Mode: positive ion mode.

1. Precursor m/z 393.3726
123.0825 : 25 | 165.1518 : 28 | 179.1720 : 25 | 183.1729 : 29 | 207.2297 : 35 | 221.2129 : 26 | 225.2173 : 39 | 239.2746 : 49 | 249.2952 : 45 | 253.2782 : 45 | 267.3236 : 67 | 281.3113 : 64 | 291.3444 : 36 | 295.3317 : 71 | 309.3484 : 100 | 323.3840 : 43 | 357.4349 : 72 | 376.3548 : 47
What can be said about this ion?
Best ion formula, uncertain: C26H49O2+. This scan alone may not settle the call. Some main peaks are unassigned, so the spectrum may be mixed. Eluted at 46.4 min.

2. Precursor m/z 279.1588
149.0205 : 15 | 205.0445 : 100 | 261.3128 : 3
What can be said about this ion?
Best ion formula, uncertain: C16H23O4+. Some main peaks are unassigned, so the spectrum may be mixed. Eluted at 47.2 min.

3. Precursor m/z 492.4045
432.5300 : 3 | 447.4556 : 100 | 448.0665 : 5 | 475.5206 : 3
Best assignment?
Best ion formula, uncertain: C30H54NO4+. This scan alone may not settle the call. Some main peaks are unassigned, so the spectrum may be mixed. Eluted at 46.6 min.

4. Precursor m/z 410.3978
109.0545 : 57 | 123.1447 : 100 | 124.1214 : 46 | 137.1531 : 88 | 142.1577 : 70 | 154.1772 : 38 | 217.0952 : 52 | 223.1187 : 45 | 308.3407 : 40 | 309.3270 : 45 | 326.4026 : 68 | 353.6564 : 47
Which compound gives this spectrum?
Best ion formula, uncertain: C26H52NO2+. This scan alone may not settle the call. Some main peaks are unassigned, so the spectrum may be mixed. Eluted at 46.7 min.

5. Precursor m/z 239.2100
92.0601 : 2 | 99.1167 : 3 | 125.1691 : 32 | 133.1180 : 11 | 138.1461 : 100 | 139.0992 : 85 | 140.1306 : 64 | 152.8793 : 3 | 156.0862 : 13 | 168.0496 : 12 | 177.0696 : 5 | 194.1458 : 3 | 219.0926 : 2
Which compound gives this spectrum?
Best ion formula, uncertain: C14H27N2O+. This scan alone may not settle the call. Some main peaks are unassigned, so the spectrum may be mixed. Eluted at 46.9 min.

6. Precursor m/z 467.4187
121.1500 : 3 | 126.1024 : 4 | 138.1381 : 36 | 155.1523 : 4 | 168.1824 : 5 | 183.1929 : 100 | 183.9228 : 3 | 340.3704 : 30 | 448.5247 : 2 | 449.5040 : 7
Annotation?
Ion formula C28H55N2O3+; adduct and structure open. This scan alone may not settle the call. Some main peaks are unassigned, so the spectrum may be mixed. Eluted at 47.1 min.

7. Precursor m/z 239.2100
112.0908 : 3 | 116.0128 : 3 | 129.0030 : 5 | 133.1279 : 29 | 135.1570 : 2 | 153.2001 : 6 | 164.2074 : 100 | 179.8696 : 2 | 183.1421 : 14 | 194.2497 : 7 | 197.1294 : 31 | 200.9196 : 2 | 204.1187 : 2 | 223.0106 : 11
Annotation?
Ion formula C14H27N2O+; adduct and structure open. This scan alone may not settle the call. Some main peaks are unassigned, so the spectrum may be mixed. Eluted at 45.9 min.

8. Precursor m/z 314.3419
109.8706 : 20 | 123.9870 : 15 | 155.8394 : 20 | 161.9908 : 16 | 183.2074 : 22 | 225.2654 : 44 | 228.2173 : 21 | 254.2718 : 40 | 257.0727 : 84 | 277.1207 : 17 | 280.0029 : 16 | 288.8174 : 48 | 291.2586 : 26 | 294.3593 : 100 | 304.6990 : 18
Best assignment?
Best ion formula, uncertain: C20H44NO+. This scan alone may not settle the call. Eluted at 46.3 min.

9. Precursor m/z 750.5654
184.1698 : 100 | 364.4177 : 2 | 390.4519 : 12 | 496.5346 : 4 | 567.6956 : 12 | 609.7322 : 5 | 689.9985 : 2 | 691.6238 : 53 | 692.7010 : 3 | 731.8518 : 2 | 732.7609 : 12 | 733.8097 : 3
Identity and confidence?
Best ion formula, uncertain: C47H76NO6+. Eluted at 46.6 min.
Possible structures for C47H77NO7 [M+H-H2O]+ (probability): C=C(C)C1CCC2(C(=O)NCCCCCCCCCCC(=O)O)CCC3(C)C(CCC4C5(C)CCC(OC(=O)CC(C)(C)C(=O)O)C(C)(C)C5CCC43C)C12 34%; not listed 66%
Peak assignments: m/z 184.1698 C11H22NO+

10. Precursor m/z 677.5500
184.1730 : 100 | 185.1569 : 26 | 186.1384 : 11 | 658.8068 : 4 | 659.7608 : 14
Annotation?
Best ion formula, uncertain: C45H73O4+. This scan alone may not settle the call. Some main peaks are unassigned, so the spectrum may be mixed. Eluted at 45.9 min.

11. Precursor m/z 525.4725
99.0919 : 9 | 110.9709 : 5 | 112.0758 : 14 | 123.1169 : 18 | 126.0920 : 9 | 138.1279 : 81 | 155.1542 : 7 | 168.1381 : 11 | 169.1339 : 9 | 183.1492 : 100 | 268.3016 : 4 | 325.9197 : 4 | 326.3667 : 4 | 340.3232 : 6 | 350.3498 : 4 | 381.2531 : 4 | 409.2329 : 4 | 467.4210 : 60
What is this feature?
Low-mass fragments fit 155.1542 C9H19N2+, 138.1279 C9H16N+, 126.0920 C7H12NO+, 123.1169 C9H15+, 99.0919 C5H11N2+. Candidate ion formulas, none certain: C30H61N4O3+, score 0.15. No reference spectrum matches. Eluted at 46.9 min.

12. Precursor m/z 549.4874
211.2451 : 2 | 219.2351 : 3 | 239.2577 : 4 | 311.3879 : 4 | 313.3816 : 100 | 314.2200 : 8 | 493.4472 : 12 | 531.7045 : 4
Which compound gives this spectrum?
Ion formula C35H65O4+; adduct and structure open. This scan alone may not settle the call. Eluted at 46.3 min.

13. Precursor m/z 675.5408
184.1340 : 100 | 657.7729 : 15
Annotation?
Best ion formula, uncertain: C37H76N2O6P+. This scan alone may not settle the call. Eluted at 46.8 min.
Peak assignments: m/z 184.1340 C10H18NO2+

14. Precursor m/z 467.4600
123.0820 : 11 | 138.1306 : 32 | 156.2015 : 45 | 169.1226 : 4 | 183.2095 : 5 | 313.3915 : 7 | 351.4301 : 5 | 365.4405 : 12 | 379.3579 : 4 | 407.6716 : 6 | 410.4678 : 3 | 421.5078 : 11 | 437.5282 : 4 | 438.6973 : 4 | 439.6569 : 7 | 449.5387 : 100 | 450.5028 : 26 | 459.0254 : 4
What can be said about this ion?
Best ion formula, uncertain: C29H59N2O2+. This scan alone may not settle the call. Some main peaks are unassigned, so the spectrum may be mixed. Eluted at 46.0 min.

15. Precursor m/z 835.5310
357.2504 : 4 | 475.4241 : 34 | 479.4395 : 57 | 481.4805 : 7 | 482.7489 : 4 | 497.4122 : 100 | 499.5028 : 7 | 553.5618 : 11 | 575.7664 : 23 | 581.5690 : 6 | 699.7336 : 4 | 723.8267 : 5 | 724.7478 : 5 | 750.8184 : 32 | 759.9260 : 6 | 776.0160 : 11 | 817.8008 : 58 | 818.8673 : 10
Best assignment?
Best ion formula, uncertain: C48H76NaO10+. This scan alone may not settle the call. Eluted at 46.8 min.

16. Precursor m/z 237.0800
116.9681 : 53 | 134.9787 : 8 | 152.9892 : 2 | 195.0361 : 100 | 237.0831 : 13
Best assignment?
Probably not a sample metabolite as such: calcium adduct ion, CaC8H21O3S+. Eluted at 46.7 min.

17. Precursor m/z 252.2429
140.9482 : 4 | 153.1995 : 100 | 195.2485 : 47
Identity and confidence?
Ion formula C15H30N3+; adduct and structure open. This scan alone may not settle the call. Some main peaks are unassigned, so the spectrum may be mixed. Eluted at 46.7 min.

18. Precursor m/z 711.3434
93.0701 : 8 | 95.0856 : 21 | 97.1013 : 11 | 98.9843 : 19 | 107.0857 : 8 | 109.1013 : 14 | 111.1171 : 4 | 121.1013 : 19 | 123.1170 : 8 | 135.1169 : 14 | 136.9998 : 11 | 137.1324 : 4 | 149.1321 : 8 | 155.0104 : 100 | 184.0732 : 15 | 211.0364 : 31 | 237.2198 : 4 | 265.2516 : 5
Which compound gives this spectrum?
Low-mass fragments fit 149.1321 C11H17+, 135.1169 C10H15+, 123.1170 C9H15+, 121.1013 C9H13+, 109.1013 C8H13+, 107.0857 C8H11+, 97.1013 C7H13+, 95.0856 C7H11+, 93.0701 C7H9+. Formula: undetermined. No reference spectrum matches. Eluted at 45.8 min.

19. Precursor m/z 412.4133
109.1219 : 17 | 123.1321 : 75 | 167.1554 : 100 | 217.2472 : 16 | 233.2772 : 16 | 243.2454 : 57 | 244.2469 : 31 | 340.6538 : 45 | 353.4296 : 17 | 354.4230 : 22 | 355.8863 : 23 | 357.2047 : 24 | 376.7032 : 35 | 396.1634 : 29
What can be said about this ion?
Ion formula C26H54NO2+; adduct and structure open. This scan alone may not settle the call. Some main peaks are unassigned, so the spectrum may be mixed. Eluted at 47.2 min.

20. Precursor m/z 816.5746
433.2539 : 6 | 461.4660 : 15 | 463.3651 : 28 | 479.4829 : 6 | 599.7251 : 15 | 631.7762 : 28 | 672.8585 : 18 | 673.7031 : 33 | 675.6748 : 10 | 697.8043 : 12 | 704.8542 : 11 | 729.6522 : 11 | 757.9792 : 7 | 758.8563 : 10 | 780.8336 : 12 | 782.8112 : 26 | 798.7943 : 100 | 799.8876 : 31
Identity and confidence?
Best ion formula, uncertain: C44H83NO10P+. This scan alone may not settle the call. Some main peaks are unassigned, so the spectrum may be mixed. Eluted at 45.9 min.

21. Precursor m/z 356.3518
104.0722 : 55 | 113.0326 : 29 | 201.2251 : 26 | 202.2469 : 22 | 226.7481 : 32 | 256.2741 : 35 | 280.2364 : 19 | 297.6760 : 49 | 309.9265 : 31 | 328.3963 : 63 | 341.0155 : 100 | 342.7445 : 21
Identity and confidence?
Ion formula C22H46NO2+; adduct and structure open. Some main peaks are unassigned, so the spectrum may be mixed. Eluted at 46.4 min.

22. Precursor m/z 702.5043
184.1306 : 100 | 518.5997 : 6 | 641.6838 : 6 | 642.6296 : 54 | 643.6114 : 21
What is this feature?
Best ion formula, uncertain: C38H73NO8P+. This scan alone may not settle the call. Some main peaks are unassigned, so the spectrum may be mixed. Eluted at 46.8 min.

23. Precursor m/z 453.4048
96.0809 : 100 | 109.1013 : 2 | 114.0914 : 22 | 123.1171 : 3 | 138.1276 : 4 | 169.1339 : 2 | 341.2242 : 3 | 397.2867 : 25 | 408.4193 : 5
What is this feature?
Candidate ion formulas, none certain: C27H53N2O3+, score 0.86. The first would be C27H52N2O3 as [M+H]+. If C27H53N2O3+: fragments: 114.0914 C6H12NO+, 96.0809 C6H10N+. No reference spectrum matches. Eluted at 45.9 min.

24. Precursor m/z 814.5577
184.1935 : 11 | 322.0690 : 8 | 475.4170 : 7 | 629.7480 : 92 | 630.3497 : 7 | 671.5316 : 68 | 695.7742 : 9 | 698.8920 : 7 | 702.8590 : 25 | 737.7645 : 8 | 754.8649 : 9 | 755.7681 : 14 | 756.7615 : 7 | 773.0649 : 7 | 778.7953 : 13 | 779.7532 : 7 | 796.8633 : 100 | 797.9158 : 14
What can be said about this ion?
Best ion formula, uncertain: C44H81NO10P+. Some main peaks are unassigned, so the spectrum may be mixed. Eluted at 46.3 min.

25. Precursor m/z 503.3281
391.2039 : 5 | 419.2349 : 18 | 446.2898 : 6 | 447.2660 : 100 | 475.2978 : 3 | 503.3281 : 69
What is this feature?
Neutral losses: C4H8 to 447.2660. Candidate ion formulas, none certain: C32H43N2O3+, score 0.12. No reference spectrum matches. Eluted at 46.5 min.

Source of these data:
Organism or sample type: Homo sapiens
Mass spectrometer: LTQ Orbitrap Velos
Method: lipidomics LC-MS/MS positive mode, HSS T3 column, LTQ Orbitrap Velos
Treatment: icMERS-CoV infection
Time: 48 h
Material: primary human airway epithelial cells
Project: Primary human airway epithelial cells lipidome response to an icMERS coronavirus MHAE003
